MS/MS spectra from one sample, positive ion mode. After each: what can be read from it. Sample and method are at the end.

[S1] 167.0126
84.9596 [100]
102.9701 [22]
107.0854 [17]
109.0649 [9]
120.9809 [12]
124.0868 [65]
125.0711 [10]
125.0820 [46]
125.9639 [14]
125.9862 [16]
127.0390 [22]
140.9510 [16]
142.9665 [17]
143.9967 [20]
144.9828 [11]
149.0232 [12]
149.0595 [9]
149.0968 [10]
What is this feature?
Reads as inorganic or metal-containing ion. A better scan would help confirm this. Estimated probability 0.78. RT = 7.3 min

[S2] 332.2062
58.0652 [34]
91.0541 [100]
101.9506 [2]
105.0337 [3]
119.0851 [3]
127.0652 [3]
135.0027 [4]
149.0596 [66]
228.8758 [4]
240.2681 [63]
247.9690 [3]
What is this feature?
Ion formula probably C16H30NO6+. This spectrum alone may not be enough to confirm it. Estimated probability 0.75. RT = 7.2 min

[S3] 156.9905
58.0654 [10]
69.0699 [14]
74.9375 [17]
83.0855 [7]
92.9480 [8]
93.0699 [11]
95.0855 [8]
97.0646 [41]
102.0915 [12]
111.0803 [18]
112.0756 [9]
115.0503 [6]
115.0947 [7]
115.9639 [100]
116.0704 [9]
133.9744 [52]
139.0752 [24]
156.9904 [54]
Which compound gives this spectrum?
Reads as inorganic or metal-containing ion. A better scan would help confirm this. Estimated probability 0.78. RT = 7.5 min

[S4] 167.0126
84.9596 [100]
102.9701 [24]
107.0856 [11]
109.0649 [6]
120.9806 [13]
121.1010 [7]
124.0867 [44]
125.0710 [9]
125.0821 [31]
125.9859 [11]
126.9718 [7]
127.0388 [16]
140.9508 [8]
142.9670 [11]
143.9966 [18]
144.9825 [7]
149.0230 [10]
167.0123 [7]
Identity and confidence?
Probably not a sample metabolite as such: calcium adduct ion, CaC5H7N2O2+. A better scan would help confirm this. Estimated probability 0.87. RT = 7.1 min

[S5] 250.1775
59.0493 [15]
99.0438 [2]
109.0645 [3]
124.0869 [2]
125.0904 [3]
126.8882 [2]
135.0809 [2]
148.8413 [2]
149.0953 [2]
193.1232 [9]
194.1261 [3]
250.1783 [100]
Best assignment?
Small ions: 99.0438 C5H7O2+, 59.0493 C3H7O+. Formula: undetermined. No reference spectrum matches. RT = 7.5 min

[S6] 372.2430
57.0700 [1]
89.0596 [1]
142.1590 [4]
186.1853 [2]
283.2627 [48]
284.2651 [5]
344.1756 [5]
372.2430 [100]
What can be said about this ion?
Ion formula probably C25H30N3+. RT = 7.1 min

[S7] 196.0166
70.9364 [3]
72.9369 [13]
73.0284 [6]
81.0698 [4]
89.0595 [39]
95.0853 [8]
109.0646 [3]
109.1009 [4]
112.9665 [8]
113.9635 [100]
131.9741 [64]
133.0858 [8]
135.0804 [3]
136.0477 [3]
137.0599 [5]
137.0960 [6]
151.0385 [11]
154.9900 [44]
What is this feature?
Probably not a sample metabolite as such: iron adduct ion, FeC6H10N3O+. Estimated probability 0.73. RT = 7.2 min

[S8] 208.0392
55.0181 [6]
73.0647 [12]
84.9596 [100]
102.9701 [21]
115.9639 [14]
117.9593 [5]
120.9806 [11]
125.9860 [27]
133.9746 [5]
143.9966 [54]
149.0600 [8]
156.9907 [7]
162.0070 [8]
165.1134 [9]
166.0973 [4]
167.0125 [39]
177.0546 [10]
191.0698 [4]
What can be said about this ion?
Probably not a sample metabolite as such: calcium adduct ion, CaC7H10N3O2+. Estimated probability 0.80. RT = 7.5 min

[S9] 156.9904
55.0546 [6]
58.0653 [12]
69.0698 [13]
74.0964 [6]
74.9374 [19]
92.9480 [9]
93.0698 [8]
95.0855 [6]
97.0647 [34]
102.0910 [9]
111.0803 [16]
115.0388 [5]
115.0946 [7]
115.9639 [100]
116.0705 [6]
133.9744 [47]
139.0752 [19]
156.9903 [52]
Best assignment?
Reads as inorganic or metal-containing ion. A better scan would help confirm this. Estimated probability 0.78. RT = 7.7 min

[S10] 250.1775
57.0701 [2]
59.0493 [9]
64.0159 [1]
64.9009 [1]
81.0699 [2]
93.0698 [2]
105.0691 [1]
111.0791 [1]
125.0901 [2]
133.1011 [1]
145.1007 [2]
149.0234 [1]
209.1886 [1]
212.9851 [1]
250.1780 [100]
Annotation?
C13H25NNaO2+; most likely C13H25NO2 as [M+Na]+. No structure assigned. Another ion of the same compound would help confirm this. Estimated probability 0.78. RT = 7.3 min

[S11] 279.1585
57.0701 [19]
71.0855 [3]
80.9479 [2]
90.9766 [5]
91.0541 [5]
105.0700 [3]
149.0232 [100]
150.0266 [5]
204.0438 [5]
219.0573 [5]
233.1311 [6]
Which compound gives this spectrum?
Main product ions: 149.0232 C8H5O3+, 91.0541 C7H7+, 57.0701 C4H9+. C16H23O4+; most likely C16H22O4 as [M+H]+. No structure assigned. Likely class: Benzene and substituted derivatives. Estimated probability 0.97. RT = 7.3 min.
Chance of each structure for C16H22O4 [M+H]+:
- Dibutyl phthalate, CCCCOC(=O)c1ccccc1C(=O)OCCCC, p=0.30
- Diisobutyl phthalate, CC(C)COC(=O)c1ccccc1C(=O)OCC(C)C, p=0.06
- none of these, p=0.64

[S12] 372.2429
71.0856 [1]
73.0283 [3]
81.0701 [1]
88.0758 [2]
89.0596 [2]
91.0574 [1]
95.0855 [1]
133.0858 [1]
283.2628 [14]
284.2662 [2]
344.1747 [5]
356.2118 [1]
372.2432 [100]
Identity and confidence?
Assigned ions: 356.2118 C24H26N3+, 95.0855 C7H11+. Ion formula probably C25H30N3+. RT = 7.5 min

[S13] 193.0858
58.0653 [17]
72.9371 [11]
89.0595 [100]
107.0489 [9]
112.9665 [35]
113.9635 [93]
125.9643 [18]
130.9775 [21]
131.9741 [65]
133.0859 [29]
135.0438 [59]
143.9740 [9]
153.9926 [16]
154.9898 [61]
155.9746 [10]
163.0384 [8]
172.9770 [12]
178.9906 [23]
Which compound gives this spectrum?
Fragments: 163.0384 C9H7O3+, 135.0438 C8H7O2+, 107.0489 C7H7O+. Ion formula probably C11H13O3+. Much of the strong signal is not assigned to this ion. RT = 7.6 min

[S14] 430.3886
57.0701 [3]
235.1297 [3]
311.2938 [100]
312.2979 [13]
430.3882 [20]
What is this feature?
Ion formula probably C25H52NO4+. Estimated probability 0.87. RT = 7.4 min.
Chance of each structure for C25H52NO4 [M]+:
- bis(2-hydroxyethyl)-methyl-(2-octadecanoyloxyethyl)azanium, CCCCCCCCCCCCCCCCCC(=O)OCC[N+](C)(CCO)CCO, p=0.45
- none of these, p=0.55

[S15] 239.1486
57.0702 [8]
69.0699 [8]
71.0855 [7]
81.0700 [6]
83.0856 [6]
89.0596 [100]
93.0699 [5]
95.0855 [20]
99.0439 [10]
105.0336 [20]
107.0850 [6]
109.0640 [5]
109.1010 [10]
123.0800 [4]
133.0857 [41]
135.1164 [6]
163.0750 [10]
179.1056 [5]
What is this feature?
Peaks explained: 133.0857 C6H13O3+, 105.0336 C7H5O+, 95.0855 C7H11+, 89.0596 C4H9O2+. Tentatively pentaethylene glycol, OCCOCCOCCOCCOCCO or a related isomer (C10H22O6, [M+H]+). Likely class: Organooxygen compounds. Estimated probability 0.69. RT = 7.1 min.
Chance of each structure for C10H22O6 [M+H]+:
- pentaethylene glycol, OCCOCCOCCOCCOCCO, p=0.31
- none of these, p=0.69

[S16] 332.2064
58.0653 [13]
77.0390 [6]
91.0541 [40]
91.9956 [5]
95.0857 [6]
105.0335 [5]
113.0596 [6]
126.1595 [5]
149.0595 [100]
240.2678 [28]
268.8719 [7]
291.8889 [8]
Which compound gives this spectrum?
Ion formula probably C16H30NO6+. This spectrum alone may not be enough to confirm it. Estimated probability 0.77. RT = 7.5 min

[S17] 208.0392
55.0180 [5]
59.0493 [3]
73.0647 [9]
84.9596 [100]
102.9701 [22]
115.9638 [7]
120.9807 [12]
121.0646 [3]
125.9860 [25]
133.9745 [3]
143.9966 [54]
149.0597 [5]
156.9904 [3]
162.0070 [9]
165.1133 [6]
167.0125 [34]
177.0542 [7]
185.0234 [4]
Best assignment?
Probably not a sample metabolite as such: calcium adduct ion, CaC7H10N3O2+. Estimated probability 0.80. RT = 7.3 min

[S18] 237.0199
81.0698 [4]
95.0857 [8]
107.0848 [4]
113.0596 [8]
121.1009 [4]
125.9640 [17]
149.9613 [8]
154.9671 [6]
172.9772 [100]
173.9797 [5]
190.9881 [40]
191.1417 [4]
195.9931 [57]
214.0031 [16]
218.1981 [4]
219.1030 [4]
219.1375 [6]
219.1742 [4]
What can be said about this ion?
Reads as inorganic or metal-containing ion. Estimated probability 0.80. RT = 7.6 min

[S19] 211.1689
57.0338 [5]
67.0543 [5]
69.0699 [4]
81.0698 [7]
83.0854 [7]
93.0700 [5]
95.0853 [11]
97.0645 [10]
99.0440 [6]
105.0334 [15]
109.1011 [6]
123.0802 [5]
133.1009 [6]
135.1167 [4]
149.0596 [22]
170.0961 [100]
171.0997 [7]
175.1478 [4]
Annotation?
C13H23O2+; most likely C13H22O2 as [M+H]+. No structure assigned. Much of the strong signal is not assigned to this ion. RT = 7.7 min

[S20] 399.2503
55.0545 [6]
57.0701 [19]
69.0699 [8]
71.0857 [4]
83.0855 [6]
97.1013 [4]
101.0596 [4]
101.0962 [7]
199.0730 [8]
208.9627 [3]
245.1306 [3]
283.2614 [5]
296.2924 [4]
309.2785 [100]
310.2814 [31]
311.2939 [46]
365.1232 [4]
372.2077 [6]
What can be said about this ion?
Fragments: 69.0699 C5H9+, 57.0701 C4H9+. The ion is C18H40O7P+. Much of the strong signal is not assigned to this ion. RT = 7.1 min

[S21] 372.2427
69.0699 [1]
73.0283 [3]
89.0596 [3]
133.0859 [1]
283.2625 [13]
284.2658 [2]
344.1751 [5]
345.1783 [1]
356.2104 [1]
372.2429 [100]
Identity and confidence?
Fragment formulas: 356.2104 C24H26N3+, 69.0699 C5H9+. Ion formula probably C25H30N3+. RT = 7.6 min

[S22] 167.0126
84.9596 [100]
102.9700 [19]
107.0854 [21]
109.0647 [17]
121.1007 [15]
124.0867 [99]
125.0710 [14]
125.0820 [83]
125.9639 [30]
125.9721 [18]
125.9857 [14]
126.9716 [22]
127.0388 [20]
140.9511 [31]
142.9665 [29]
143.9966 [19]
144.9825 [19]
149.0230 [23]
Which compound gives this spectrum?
Reads as inorganic or metal-containing ion. A better scan would help confirm this. Estimated probability 0.78. RT = 7.7 min

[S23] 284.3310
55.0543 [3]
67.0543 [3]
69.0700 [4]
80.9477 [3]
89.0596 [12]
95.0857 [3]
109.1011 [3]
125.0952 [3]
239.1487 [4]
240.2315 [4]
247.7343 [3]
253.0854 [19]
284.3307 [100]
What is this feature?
Small ions: 69.0700 C5H9+, 67.0543 C5H7+, 55.0543 C4H7+. Formula: undetermined. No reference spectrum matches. RT = 7.5 min

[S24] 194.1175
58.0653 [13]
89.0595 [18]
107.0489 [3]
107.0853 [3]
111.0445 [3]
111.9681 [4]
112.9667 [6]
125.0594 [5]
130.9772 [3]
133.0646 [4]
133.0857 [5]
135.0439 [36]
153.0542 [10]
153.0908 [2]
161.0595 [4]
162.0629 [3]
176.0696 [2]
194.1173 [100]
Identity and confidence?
Neutral losses: C3H9N to 135.0439. C11H16NO2+; most likely C11H15NO2 as [M+H]+. No structure assigned. Estimated probability 0.87. RT = 7.3 min.
Chance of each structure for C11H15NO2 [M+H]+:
- CNC(C)Cc1cccc(C(=O)O)c1 (in silico), p=0.11
- 4-[2-(methylamino)propyl]benzoic acid, CNC(C)Cc1ccc(C(=O)O)cc1, p=0.07
- none of these, p=0.82

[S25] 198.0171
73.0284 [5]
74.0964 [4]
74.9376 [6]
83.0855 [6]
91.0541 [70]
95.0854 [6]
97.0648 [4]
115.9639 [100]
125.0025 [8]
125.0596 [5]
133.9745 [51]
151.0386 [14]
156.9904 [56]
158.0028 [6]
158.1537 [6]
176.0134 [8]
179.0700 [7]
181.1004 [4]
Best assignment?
Small ions: 73.0284 C3H5O2+. Formula: undetermined. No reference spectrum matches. RT = 7.2 min

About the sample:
Acquired on: Q Exactive
Run type: blank
Method: C18 positive ESI Q Exactive Plus
Dataset: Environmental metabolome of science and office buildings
Tags: built environment
MassIVE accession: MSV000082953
